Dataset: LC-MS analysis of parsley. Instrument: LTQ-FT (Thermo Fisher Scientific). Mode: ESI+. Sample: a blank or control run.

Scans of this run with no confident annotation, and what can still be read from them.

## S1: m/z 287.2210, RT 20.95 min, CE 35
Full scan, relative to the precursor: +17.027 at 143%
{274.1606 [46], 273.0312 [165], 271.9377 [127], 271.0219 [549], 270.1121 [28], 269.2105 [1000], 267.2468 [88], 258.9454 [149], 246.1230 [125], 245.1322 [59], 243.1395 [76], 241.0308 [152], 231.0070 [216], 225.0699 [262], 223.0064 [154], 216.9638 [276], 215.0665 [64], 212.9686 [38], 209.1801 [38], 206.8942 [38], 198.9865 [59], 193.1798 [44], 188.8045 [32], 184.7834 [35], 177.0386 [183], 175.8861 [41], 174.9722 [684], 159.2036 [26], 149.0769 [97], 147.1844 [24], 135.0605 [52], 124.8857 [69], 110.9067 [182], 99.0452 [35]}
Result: Best ion formula, uncertain: C16H31O4+. Some main peaks are unassigned, so the spectrum may be mixed.

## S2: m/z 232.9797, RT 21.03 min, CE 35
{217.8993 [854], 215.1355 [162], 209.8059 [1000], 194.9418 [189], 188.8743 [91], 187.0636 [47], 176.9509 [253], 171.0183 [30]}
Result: Likely inorganic or metal-containing ion.

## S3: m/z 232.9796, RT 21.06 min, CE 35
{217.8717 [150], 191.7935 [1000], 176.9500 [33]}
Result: Likely inorganic or metal-containing ion. A better scan would help confirm this.

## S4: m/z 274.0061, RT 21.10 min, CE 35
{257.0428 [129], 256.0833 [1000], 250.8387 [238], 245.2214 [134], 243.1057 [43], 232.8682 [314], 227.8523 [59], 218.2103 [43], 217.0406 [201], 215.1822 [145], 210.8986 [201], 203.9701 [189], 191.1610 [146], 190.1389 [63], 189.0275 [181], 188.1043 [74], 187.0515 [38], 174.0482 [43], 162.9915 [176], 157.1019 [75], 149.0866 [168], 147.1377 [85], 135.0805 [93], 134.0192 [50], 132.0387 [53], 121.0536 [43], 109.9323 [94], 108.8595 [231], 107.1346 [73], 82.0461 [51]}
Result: No formula scored well. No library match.

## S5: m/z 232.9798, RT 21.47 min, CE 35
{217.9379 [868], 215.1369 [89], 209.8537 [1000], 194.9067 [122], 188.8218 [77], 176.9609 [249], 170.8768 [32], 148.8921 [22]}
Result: Likely inorganic or metal-containing ion.

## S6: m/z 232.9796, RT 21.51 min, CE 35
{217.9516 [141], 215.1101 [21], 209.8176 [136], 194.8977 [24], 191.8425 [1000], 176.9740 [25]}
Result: Likely inorganic or metal-containing ion.

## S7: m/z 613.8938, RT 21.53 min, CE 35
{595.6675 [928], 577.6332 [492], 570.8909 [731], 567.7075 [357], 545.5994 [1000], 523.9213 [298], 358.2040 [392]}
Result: Likely inorganic or metal-containing ion. The spectrum may be mixed.

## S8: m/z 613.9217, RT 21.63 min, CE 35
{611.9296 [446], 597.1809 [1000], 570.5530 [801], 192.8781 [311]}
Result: Likely inorganic or metal-containing ion. The spectrum may be mixed.

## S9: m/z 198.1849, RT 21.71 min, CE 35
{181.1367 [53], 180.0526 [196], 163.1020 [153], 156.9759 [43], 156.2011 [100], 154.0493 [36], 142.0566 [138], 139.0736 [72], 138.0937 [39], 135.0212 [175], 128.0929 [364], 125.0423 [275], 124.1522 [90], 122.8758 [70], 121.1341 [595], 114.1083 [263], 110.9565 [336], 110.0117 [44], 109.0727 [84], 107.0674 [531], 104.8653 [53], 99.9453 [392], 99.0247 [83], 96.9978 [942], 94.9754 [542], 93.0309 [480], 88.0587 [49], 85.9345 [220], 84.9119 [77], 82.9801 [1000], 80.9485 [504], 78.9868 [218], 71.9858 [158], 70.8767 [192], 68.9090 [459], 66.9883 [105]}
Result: Best ion formula, uncertain: C12H24NO+. Some main peaks are unassigned, so the spectrum may be mixed. The spectrum may be mixed.

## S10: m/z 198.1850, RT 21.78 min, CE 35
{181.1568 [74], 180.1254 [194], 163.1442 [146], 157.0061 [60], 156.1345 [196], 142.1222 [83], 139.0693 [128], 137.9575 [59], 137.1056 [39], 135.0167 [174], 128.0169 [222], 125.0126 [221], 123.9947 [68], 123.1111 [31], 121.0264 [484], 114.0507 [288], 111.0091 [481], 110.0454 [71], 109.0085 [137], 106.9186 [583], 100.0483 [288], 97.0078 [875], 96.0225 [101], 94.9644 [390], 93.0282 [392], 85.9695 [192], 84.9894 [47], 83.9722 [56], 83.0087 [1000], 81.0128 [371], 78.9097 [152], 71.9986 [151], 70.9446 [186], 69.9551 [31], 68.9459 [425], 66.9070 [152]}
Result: Best ion formula, uncertain: C12H24NO+. Some main peaks are unassigned, so the spectrum may be mixed.

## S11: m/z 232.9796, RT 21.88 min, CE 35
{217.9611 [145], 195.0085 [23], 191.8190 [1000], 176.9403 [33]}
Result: Likely inorganic or metal-containing ion. A better scan would help confirm this.

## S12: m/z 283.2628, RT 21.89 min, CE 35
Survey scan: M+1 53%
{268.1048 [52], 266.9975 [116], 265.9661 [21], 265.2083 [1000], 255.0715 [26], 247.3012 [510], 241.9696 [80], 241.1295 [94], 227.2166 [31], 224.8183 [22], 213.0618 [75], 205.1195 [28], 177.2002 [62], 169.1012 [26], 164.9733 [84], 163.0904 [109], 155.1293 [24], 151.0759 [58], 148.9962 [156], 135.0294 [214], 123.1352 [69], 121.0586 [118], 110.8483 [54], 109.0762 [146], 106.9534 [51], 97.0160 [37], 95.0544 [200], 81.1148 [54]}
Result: No formula scored well. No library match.

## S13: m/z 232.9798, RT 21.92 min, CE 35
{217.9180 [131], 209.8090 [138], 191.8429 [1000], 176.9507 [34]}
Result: Likely inorganic or metal-containing ion.

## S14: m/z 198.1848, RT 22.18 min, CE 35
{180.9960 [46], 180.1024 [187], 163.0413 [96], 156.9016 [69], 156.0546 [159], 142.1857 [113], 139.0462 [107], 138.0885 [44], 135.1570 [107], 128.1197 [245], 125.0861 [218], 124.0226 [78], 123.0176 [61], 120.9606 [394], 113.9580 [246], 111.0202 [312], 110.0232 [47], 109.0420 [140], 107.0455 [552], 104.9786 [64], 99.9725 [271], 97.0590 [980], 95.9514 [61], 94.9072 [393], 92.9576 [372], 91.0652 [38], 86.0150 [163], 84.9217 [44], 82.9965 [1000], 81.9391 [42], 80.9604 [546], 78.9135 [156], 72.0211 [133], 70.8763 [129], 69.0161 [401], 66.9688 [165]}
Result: Best ion formula, uncertain: C12H24NO+. Some main peaks are unassigned, so the spectrum may be mixed.

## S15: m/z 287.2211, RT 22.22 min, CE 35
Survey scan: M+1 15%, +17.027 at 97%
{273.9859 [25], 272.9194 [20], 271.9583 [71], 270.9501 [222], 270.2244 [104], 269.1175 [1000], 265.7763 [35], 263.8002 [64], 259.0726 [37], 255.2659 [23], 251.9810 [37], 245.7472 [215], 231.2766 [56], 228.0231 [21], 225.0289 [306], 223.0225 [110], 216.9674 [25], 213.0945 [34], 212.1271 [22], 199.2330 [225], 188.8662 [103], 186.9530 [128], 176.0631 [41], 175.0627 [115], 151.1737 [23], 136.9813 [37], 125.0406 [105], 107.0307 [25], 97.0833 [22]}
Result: Best ion formula, uncertain: C16H31O4+. Some main peaks are unassigned, so the spectrum may be mixed.
